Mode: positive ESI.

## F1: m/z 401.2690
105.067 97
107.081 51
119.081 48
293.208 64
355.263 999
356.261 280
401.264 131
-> Losses from the precursor: CH2O2 to 355.263. Low-mass fragments fit 107.081 C3H11N2O2+. Formula: undetermined. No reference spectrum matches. Elutes at 19.5 min.

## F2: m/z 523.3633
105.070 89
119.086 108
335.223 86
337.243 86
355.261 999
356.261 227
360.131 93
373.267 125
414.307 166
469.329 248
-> Losses from the precursor: 3 H2O to 469.329. Low-mass fragments fit 119.086 C9H11+, 105.070 C8H9+. Formula: undetermined. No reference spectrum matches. Elutes at 19.6 min.

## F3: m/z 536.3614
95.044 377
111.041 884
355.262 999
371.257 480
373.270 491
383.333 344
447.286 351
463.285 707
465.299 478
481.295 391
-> Ion formula probably C30H50NO7+. Elutes at 19.7 min.

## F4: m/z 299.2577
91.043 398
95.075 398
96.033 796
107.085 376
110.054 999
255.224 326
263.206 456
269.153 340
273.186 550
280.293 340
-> Formula: undetermined. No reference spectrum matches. Elutes at 19.7 min.

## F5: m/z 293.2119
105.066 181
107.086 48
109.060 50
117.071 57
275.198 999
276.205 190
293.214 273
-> Ion C18H29O3+, likely [M+H]+ of C18H28O3; structure open. Elutes at 19.7 min.

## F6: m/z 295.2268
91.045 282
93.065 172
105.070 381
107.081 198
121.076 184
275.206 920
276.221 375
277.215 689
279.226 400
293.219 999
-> Ion formula probably C18H31O3+. Much of the strong signal is not assigned to this ion. Elutes at 19.8 min.

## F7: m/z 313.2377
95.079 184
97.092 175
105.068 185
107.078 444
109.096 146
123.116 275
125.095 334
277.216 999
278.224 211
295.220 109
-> Ion C18H33O4+, likely [M+H]+ of C18H32O4; structure open. Elutes at 19.8 min.

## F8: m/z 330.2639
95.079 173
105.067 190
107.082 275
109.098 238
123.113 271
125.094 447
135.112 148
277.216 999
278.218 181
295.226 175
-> Ion C18H36NO4+, likely [M+NH4]+ of C18H32O4; structure open. Much of the strong signal is not assigned to this ion. Elutes at 19.8 min.

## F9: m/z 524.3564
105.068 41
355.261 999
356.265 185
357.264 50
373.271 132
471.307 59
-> Ion formula probably C29H50NO7+. Much of the strong signal is not assigned to this ion. Elutes at 20.0 min.

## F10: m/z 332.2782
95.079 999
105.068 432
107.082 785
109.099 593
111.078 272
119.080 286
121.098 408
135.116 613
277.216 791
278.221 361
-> Formula: undetermined. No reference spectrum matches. Elutes at 20.1 min.

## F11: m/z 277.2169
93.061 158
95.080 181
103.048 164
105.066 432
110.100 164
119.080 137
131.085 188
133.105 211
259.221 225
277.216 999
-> Ion formula probably C18H29O2+. Much of the strong signal is not assigned to this ion. Elutes at 20.1 min.

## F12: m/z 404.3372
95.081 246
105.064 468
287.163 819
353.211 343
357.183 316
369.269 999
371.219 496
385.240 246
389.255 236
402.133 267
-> Formula: undetermined. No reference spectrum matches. Elutes at 20.3 min.

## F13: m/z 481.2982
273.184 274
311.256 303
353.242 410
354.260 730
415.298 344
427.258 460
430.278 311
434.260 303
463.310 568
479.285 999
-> Formula: undetermined. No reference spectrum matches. Elutes at 20.3 min.

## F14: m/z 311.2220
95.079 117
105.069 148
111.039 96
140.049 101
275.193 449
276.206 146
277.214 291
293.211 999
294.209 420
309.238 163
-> Ion C18H31O4+, likely [M+H]+ of C18H30O4; structure open. Elutes at 20.3 min.

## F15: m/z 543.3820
105.067 116
135.105 64
489.344 329
490.353 77 C29H48NO5+ loss of C3H3N
507.354 422
508.375 170
525.369 493 C32H49N2O4+ loss of H2O
526.366 118
541.365 107
543.376 999 precursor
-> Ion formula probably C32H51N2O5+. Confidence 0.61. Elutes at 20.3 min.
Ranked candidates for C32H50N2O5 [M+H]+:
  Cc1nc(C)c(COC(=O)CCC(C)C2CCC3C4C(O)CC5CC(O)CCC5(C)C4CC(O)C23C)nc1C, p=0.10
  Cc1nc(C)c(CC(CC(C)C2CCC3C4C(O)CC5CC(O)CCC5(C)C4CC(O)C23C)C(=O)O)nc1C, p=0.09
  other, p=0.81

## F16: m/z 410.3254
105.067 142
339.269 76 C24H35O+ loss of H9NO3
357.277 999 C24H37O2+ loss of 2 H2O + NH3
358.280 221
-> [M+NH4]+ of C24H40O4; probably ChenoDeoxyCholic acid, CC(CCC(=O)O)C1CCC2C3C(O)CC4CC(O)CCC4(C)C3CCC12C or a near isomer. A better scan would help confirm this. Confidence 0.76. Elutes at 20.4 min.
Ranked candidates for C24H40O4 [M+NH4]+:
  Deoxycholic acid, CC(CCC(=O)O)C1CCC2C3CCC4CC(O)CCC4(C)C3CC(O)C12C, p=0.30
  ChenoDeoxyCholic acid, CC(CCC(=O)O)C1CCC2C3C(O)CC4CC(O)CCC4(C)C3CCC12C, p=0.07
  Hyodeoxycholic acid, CC(CCC(=O)O)C1CCC2C3CC(O)C4CC(O)CCC4(C)C3CCC12C, p=0.07
  CC(CCC(=O)O)C1CCC2C3CCC4CC(O)CCC4(C)C3C(O)CC12C, p=0.04
  other, p=0.52

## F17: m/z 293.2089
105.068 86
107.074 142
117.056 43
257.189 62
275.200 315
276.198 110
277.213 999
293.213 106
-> Formula: undetermined. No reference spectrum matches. Elutes at 20.9 min.

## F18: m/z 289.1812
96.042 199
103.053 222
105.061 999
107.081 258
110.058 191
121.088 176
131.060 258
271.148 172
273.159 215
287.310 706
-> Formula: undetermined. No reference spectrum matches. Elutes at 21.1 min.

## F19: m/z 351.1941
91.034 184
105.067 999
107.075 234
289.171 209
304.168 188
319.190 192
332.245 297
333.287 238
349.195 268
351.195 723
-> Ion formula probably C18H32KO4+. Another ion of the same compound would help confirm this. Much of the strong signal is not assigned to this ion. Elutes at 21.3 min.

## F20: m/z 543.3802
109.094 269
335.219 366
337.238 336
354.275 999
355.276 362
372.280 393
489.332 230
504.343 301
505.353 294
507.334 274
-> Candidate ion formulas, none certain: C32H51N2O5+ 0.09. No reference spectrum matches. Elutes at 21.4 min.

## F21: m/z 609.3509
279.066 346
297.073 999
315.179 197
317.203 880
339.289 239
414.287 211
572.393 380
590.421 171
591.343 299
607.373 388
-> Losses from the precursor: H2O to 591.343. Formula: undetermined. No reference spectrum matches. Elutes at 21.7 min.

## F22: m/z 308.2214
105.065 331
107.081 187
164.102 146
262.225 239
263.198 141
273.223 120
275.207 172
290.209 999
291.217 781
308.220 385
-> Ion formula probably C18H30NO3+. A better scan would help confirm this. Elutes at 21.8 min.

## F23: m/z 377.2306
317.207 999 C18H30NaO3+ loss of C2H4O2
318.213 145
377.232 210 precursor
-> Ion formula probably C20H34NaO5+. Confidence 0.51. Elutes at 21.9 min.

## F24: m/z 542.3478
335.237 208 C24H31O+
353.246 831 C24H33O2+
355.259 871
356.269 348
371.259 999 C24H35O3+
372.261 326
373.265 268
469.328 857 C30H45O4+ loss of C2H3NO2
470.332 379
487.340 553 C30H47O5+ loss of C2HNO
-> Ion C32H48NO6+, likely [M+NH4]+ of C32H44O6; structure open. A better scan would help confirm this. Confidence 0.89. Elutes at 21.9 min.

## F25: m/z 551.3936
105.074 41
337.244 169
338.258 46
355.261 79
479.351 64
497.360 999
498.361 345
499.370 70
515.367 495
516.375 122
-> Ion formula probably C32H55O7+. Elutes at 22.0 min.

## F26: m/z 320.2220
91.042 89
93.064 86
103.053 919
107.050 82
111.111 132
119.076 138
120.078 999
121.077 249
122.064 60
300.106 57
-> Composition C19H30NO3+; not identified further. Much of the strong signal is not assigned to this ion. Elutes at 22.0 min.

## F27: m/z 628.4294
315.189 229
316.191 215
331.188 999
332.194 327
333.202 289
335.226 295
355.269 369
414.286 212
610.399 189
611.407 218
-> Formula: undetermined. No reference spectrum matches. Elutes at 22.1 min.

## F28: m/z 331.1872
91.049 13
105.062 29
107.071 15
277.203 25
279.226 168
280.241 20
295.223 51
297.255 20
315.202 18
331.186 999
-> Low-mass fragments fit 107.071 C4H11O3+. Formula: undetermined. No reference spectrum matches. Elutes at 22.1 min.

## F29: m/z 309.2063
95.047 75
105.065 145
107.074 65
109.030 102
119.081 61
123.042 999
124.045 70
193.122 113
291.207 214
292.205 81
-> Low-mass fragments fit 119.081 C4H11N2O2+, 105.065 C3H9N2O2+. Formula: undetermined. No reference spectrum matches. Elutes at 22.1 min.

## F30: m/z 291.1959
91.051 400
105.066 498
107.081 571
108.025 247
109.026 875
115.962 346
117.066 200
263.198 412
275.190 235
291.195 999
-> Ion formula probably C18H27O3+. Much of the strong signal is not assigned to this ion. Elutes at 22.3 min.

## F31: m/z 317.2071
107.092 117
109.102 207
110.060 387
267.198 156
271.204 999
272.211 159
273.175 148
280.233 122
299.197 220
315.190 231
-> Losses from the precursor: H2O to 299.197. Candidate ion formulas, none certain: C15H29N2O5+ 0.86. If right, neutral C15H28N2O5, [M+H]+. If C15H29N2O5+: assigned ions: 299.197 C15H27N2O4+, 271.204 C14H27N2O3+, 110.060 C6H8NO+, 109.102 C8H13+. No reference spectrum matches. Elutes at 22.5 min.

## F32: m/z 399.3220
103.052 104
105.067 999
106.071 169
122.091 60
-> Candidate ion formulas, none certain: C22H43N2O4+ 0.41. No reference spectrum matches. Elutes at 22.7 min.

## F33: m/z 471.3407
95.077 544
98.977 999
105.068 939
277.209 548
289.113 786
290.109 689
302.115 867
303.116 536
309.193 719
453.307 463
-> Formula: undetermined. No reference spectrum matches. Elutes at 22.7 min.

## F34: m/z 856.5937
337.245 553
338.265 366
355.263 999 C24H35O2+
356.263 922
412.281 614
413.285 859 C30H37O+
785.559 413 C47H77O9+ loss of C3H5NO
803.558 821
821.588 836
839.594 566
-> Ion formula probably C50H82NO10+. Confidence 0.58. Elutes at 22.8 min.
Ranked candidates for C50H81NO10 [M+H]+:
  CC(CCC(=O)OC1CCC2(C)C(C1)CC(O)C1C2CC(O)C2(C)C(C(C)CCC(=O)NCC(=O)O)CCC12)C1CCC2C3C(O)CC4CC(O)CCC4(C)C3CC(O)C12C, p=0.10
  CC(CCC(=O)NCC(=O)OC1CCC2(C)C(C1)CC(O)C1C2CC(O)C2(C)C(C(C)CCC(=O)O)CCC12)C1CCC2C3C(O)CC4CC(O)CCC4(C)C3CC(O)C12C, p=0.06
  CC1=CC=CC=CC(C)CC(C)C(=O)C(O)C(O)C(C)=CC(C)C(=O)CC(C(C)CC2CCC(O)CC2)OC(=O)C2CCCCN2C(=O)CC(C)(O)C(C)CCC(C)CC1O, p=0.05
  COC1C(=O)C(C)CC(C)C=CC=CC=C(C)C(O)CC(C)CCC(C)C(C)(O)CC(=O)N2CCCC2C(=O)OC(C(C)CC2CCC(O)CC2)CC(=O)C(C)C=C(C)C1O, p=0.05
  other, p=0.74

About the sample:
Source: Niallia circulans
Mass spectrometer: micrOTOF-Q II
Preparation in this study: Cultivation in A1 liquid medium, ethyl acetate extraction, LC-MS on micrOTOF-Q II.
Extract: ethyl acetate
Medium: A1 liquid medium
Material: culture extract
Title: Dataset Creation from GNPS Molcular Networking - LOTE03
